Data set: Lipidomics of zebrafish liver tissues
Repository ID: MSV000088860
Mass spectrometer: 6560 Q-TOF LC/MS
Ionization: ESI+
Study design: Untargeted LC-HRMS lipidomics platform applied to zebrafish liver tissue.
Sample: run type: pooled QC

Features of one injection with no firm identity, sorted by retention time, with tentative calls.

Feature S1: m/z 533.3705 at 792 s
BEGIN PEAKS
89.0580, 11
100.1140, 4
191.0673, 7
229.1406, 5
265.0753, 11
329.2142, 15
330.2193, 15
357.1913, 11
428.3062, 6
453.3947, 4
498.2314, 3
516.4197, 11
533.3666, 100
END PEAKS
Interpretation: Best ion formula, uncertain: C26H54NaO9+. This ion alone may not settle the call.

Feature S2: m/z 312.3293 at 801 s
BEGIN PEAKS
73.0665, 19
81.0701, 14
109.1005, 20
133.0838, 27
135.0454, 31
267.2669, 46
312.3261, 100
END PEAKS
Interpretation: Best ion formula, uncertain: C20H42NO+.
Peak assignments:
312.3261 precursor
267.2669 C18H35O+ (loss of C2H7N)
109.1005 C8H13+
81.0701 C6H9+

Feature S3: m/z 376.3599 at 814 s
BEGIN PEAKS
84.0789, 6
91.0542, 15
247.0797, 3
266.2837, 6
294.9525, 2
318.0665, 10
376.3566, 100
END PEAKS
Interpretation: Best ion formula, uncertain: C25H46NO+.
Ranked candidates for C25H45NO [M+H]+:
0.07 OCCCCCCCCCCCCCCCCCCNCc1ccccc1 (in silico)
0.03 CCCCCCCCCCCC(O)CCCCCCNCc1ccccc1 (in silico)
0.90 other
Peak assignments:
376.3566 precursor
266.2837 C18H36N+
91.0542 C7H7+

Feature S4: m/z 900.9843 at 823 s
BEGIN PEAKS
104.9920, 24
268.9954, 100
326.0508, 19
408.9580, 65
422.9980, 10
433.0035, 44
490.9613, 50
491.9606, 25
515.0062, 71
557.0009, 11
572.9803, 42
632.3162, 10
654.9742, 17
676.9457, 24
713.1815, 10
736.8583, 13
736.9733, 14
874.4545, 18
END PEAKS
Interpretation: Probably not a sample metabolite as such: salt cluster ion, C20H30O20ClNa12+.

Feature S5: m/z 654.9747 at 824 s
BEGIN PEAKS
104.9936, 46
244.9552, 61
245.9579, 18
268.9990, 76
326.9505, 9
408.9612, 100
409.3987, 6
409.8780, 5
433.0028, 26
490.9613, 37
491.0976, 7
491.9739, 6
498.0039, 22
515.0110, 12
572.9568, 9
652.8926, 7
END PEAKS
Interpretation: Probably not a sample metabolite as such: salt cluster ion, C14H21O14ClNa9+.

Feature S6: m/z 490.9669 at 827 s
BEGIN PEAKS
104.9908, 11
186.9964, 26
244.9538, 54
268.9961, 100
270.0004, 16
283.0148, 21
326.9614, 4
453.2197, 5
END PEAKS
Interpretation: Probably not a sample metabolite as such: salt cluster ion, C10H15O10ClNa7+.

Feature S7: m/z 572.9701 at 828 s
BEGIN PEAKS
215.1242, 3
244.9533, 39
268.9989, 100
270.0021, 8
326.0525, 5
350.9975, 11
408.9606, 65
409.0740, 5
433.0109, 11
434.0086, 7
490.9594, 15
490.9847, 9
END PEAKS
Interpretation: Probably not a sample metabolite as such: salt cluster ion, C12H18O12ClNa8+.

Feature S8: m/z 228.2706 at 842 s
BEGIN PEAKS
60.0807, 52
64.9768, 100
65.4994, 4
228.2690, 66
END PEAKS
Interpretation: Best ion formula, uncertain: C15H34N+.
